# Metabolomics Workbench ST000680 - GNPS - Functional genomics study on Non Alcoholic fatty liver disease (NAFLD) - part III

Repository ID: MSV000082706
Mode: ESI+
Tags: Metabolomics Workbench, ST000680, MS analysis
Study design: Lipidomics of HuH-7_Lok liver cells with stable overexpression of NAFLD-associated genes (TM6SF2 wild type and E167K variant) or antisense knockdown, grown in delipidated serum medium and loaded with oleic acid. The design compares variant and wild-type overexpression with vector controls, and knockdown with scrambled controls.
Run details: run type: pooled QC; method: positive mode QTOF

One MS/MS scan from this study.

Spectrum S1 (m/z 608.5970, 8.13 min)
266.2843	3
268.2643	3
278.2839	41	C19H36N+
296.2976	7
339.2920	5	C21H39O3+
440.2033	4
495.2736	5
496.2718	14
552.3331	5
572.5757	15	C39H74NO+ (loss of 2 H2O)
573.4941	7
573.5594	4	C39H73O2+ (loss of H2O + NH3)
590.5892	100	C39H76NO2+ (loss of H2O)
608.5950	88	C39H78NO3+ precursor
-> Likely formula C39H77NO3 ([M+H]+, ion C39H78NO3+). Class: Sphingolipids. (p = 0.84)
